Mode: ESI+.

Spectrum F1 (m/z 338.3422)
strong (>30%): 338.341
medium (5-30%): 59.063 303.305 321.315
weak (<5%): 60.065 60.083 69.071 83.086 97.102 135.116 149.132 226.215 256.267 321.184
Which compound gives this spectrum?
The ion is C22H44NO+. Class: Fatty Acyls. (p = 0.99). RT = 3.4 min.
Assigned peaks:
  69.071 C5H9+
  83.086 C6H11+
  97.102 C7H13+
  135.116 C10H15+
  149.132 C11H17+
  226.215 C14H28NO+
  303.305 C22H39+ loss of H2O + NH3
  321.315 C22H41O+ loss of NH3
  338.341 C22H44NO+ (precursor)

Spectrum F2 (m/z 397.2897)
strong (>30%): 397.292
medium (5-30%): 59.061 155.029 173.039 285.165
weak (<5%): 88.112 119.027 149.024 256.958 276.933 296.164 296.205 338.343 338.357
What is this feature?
Small ions: 88.112 C5H14N+, 59.061 C2H7N2+. No formula scored well. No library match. RT = 3.4 min

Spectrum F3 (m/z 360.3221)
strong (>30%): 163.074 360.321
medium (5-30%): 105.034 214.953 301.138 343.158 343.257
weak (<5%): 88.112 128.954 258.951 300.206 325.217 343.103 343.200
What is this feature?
The ion is C22H43NNaO+. This ion alone may not settle the call. RT = 3.4 min

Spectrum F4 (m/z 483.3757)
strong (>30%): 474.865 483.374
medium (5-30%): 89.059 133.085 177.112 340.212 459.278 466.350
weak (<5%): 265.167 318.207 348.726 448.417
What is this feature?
Mass differences fit NH3 to 466.350. Small ions: 89.059 C4H9O2+. No formula scored well. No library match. RT = 3.7 min

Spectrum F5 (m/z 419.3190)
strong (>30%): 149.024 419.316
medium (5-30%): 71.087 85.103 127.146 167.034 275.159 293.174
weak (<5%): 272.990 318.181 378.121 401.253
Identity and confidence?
Tentatively Diisononyl phthalate, CC(C)CCCCCCOC(=O)c1ccccc1C(=O)OCCCCCCC(C)C or a related isomer (C26H42O4, [M+H]+). This scan alone may not settle the call. (p = 0.59). RT = 3.8 min.
Structure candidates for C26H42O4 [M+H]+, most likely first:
  29% Diisononyl phthalate, CC(C)CCCCCCOC(=O)c1ccccc1C(=O)OCCCCCCC(C)C
  6% Bis(3,5,5-trimethylhexyl) phthalate, CC(CCOC(=O)c1ccccc1C(=O)OCCC(C)CC(C)(C)C)CC(C)(C)C
  3% Dinonyl phthalate, CCCCCCCCCOC(=O)c1ccccc1C(=O)OCCCCCCCCC
  62% not listed
Assigned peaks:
  149.024 C8H5O3+
  167.034 C8H7O4+
  293.174 C17H25O4+
  419.316 C26H43O4+ (precursor)

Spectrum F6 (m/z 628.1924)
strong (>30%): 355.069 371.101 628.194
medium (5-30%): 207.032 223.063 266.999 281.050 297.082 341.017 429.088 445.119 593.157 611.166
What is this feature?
No formula scored well. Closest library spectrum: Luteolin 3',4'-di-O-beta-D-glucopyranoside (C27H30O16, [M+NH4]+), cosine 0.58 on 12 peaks; too weak to name it. RT = 4.0 min

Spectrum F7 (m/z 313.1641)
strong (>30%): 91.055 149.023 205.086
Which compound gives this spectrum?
Small ions: 91.055 C7H7+. Possible markers: 91.055 (benzyl or tropylium). Ranked ion formulas (unconfirmed): C17H21N4O2+, score 0.11. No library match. RT = 4.4 min

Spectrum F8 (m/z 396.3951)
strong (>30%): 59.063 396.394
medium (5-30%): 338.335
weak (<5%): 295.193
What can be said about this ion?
Tentative composition C24H50N3O+. This ion alone may not settle the call. RT = 4.5 min

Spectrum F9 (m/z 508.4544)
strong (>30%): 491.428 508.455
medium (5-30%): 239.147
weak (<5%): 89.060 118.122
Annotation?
C28H62NO6+; most likely C28H58O6 as [M+NH4]+. No structure assigned. This scan alone may not settle the call. (p = 0.82). RT = 4.5 min.
Structure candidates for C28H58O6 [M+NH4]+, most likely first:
  44% 2-[2-[2-[2-(2-octadecoxyethoxy)ethoxy]ethoxy]ethoxy]ethanol, CCCCCCCCCCCCCCCCCCOCCOCCOCCOCCOCCO
  56% not listed
Assigned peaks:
  239.147 C10H23O6+
  491.428 C28H59O6+ loss of NH3
  508.455 C28H62NO6+ (precursor)

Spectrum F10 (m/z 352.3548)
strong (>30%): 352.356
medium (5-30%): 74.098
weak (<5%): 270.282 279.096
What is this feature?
Small ions: 74.098 C4H12N+. Ranked ion formulas (unconfirmed): C23H46NO+, score 0.38. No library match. RT = 4.7 min

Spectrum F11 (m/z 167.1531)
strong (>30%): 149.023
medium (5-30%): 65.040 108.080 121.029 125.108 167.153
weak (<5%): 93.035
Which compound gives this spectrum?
Mass differences fit C3H9N to 108.080. Small ions: 125.108 C7H13N2+. No formula scored well. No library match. RT = 5.2 min

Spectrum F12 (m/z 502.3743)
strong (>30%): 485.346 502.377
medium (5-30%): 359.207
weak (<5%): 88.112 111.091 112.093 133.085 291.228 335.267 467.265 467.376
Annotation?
Tentatively CCCCCCC(C)(C)c1ccc(OCCOCCOCCOCCOCCOCCO)cc1 or a related isomer (C27H48O7, [M+NH4]+). (p = 0.52). RT = 5.2 min.
Structure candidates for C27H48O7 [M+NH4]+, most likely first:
  23% CCCCCCC(C)(C)c1ccc(OCCOCCOCCOCCOCCOCCO)cc1
  19% CCCCCCCCCc1ccc(OCCOCCOCCOCCOCCOCCO)cc1
  58% not listed
Assigned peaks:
  359.207 C18H31O7+
  485.346 C27H49O7+ loss of NH3
  502.377 C27H52NO7+ (precursor)

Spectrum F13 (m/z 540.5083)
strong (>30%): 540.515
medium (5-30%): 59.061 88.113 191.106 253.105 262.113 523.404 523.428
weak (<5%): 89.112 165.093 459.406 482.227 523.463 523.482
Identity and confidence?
Mass differences fit NH3 to 523.482. Small ions: 88.113 C5H14N+, 59.061 C2H7N2+. No formula scored well. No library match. RT = 5.5 min

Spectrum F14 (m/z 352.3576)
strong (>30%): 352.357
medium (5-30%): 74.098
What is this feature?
Tentative composition C23H46NO+. RT = 6.4 min

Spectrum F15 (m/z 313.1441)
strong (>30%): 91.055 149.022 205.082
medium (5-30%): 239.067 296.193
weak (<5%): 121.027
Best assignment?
Likely Benzyl butyl phthalate, CCCCOC(=O)c1ccccc1C(=O)OCc1ccccc1 or a close isomer (C19H20O4, [M+H]+). (p = 0.81). RT = 6.4 min.
Structure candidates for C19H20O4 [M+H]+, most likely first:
  45% Benzyl butyl phthalate, CCCCOC(=O)c1ccccc1C(=O)OCc1ccccc1
  55% not listed
Assigned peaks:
  91.055 C7H7+
  121.027 C7H5O2+
  149.022 C8H5O3+

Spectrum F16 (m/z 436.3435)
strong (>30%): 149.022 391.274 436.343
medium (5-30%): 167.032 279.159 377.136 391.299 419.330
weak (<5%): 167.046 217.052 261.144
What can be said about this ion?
C26H46NO4+; most likely C26H42O4 as [M+NH4]+. No structure assigned. RT = 6.4 min

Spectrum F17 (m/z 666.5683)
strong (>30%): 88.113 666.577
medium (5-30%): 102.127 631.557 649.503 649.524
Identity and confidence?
Small ions: 102.127 C6H16N+, 88.113 C5H14N+. Ranked ion formulas (unconfirmed): C40H76NO6+, score 0.30. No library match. RT = 6.4 min

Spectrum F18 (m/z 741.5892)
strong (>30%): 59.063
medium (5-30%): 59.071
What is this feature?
Tentative composition C40H83N2NaO6P+. This ion alone may not settle the call. RT = 6.4 min

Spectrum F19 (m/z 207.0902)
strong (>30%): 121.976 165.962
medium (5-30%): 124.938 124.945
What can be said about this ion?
Reads as inorganic or metal-containing ion. (p = 0.80). RT = 6.5 min

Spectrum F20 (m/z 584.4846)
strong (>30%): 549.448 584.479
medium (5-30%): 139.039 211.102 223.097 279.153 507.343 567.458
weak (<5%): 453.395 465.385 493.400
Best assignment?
Mass differences fit NH3 to 567.458, H2O + NH3 to 549.448. No formula scored well. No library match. RT = 6.9 min

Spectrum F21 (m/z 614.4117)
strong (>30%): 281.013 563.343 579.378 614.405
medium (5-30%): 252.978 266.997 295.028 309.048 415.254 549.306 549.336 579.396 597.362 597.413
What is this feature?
Mass differences fit H2O + NH3 to 579.378. No formula scored well. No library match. RT = 7.0 min

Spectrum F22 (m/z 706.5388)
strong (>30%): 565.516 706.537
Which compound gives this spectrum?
Tentative composition C38H77NO8P+. Class: Glycerophospholipids. (p = 0.86). RT = 7.0 min.
Assigned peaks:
  565.516 C36H69O4+
  706.537 C38H77NO8P+ (precursor)

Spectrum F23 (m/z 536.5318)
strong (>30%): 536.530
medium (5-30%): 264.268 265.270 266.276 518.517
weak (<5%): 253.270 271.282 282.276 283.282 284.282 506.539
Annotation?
Tentative composition C35H68NO2+. The selected precursor is its M+2 isotope peak. RT = 7.2 min

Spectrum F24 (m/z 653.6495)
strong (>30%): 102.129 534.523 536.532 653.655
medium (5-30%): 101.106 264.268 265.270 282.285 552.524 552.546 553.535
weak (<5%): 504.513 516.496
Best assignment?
Small ions: 102.129 C6H16N+, 101.106 C5H13N2+. No formula scored well. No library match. RT = 7.2 min

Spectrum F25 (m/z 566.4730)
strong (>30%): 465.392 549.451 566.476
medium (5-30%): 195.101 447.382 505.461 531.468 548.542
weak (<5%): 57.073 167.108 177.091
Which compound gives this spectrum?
Ranked ion formulas (unconfirmed): C34H64NO5+, score 0.16. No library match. RT = 7.3 min

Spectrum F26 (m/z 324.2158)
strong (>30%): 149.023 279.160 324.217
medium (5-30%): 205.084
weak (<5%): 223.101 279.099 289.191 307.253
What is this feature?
Ranked ion formulas (unconfirmed): C18H30NO4+, score 0.60. If C18H30NO4+: main product ions: 279.160 C16H23O4+, 149.023 C8H5O3+. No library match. RT = 7.4 min

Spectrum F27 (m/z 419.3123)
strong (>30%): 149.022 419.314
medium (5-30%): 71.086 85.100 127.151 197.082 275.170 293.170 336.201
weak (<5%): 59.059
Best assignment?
Likely Diisononyl phthalate, CC(C)CCCCCCOC(=O)c1ccccc1C(=O)OCCCCCCC(C)C or a close isomer (C26H42O4, [M+H]+). Class: Benzene and substituted derivatives. (p = 0.74). RT = 7.5 min.
Structure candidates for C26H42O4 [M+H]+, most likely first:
  74% Diisononyl phthalate, CC(C)CCCCCCOC(=O)c1ccccc1C(=O)OCCCCCCC(C)C
  8% Bis(3,5,5-trimethylhexyl) phthalate, CC(CCOC(=O)c1ccccc1C(=O)OCCC(C)CC(C)(C)C)CC(C)(C)C
  18% not listed
Assigned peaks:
  71.086 C5H11+
  85.100 C6H13+
  149.022 C8H5O3+
  197.082 C10H13O4+
  419.314 C26H43O4+ (precursor)

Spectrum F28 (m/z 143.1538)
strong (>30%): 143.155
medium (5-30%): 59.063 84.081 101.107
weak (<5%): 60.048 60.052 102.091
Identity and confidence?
C8H19N2+; most likely C8H18N2 as [M+H]+. No structure assigned. Class: Organonitrogen compounds. (p = 0.87). RT = 7.5 min.
Structure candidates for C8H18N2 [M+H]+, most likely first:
  6% N,N'-di(propan-2-yl)ethene-1,2-diamine, CC(C)NC=CNC(C)C
  6% N,N'-di(propan-2-yl)ethanimidamide, CC(=NC(C)C)NC(C)C
  88% not listed
Assigned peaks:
  84.081 C5H10N+ loss of C3H9N
  101.107 C5H13N2+ loss of C3H6
  143.155 C8H19N2+ (precursor)

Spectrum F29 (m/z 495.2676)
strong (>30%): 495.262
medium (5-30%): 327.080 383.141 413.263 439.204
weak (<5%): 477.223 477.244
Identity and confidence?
Tentatively tris(4-tert-butylphenyl) phosphate, CC(C)(C)c1ccc(OP(=O)(Oc2ccc(C(C)(C)C)cc2)Oc2ccc(C(C)(C)C)cc2)cc1 (C30H39O4P, [M+H]+). Class: Organic phosphoric acids and derivatives. (p = 0.50). RT = 7.6 min.
Structure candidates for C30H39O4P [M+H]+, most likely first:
  50% tris(4-tert-butylphenyl) phosphate, CC(C)(C)c1ccc(OP(=O)(Oc2ccc(C(C)(C)C)cc2)Oc2ccc(C(C)(C)C)cc2)cc1
  9% Tris(tert-butylphenyl) phosphate, CC(C)(C)c1ccccc1OP(=O)(Oc1ccccc1C(C)(C)C)Oc1ccccc1C(C)(C)C
  6% tris[4-(2-methylpropyl)phenyl] phosphate, CC(C)Cc1ccc(OP(=O)(Oc2ccc(CC(C)C)cc2)Oc2ccc(CC(C)C)cc2)cc1
  35% not listed
Assigned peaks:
  327.080 C18H16O4P+
  383.141 C22H24O4P+
  439.204 C26H32O4P+ loss of C4H8
  495.262 C30H40O4P+ (precursor)

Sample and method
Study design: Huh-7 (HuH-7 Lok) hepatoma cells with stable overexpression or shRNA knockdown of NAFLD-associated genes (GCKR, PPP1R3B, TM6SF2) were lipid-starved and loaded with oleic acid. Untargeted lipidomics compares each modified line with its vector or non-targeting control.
Run type: standard
Method: positive mode QTOF lipidomics
Material: lipid standard mixture
Title: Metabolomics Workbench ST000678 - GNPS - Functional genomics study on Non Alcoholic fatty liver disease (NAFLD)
Keywords: Metabolomics Workbench, ST000678, MS analysis
Accession: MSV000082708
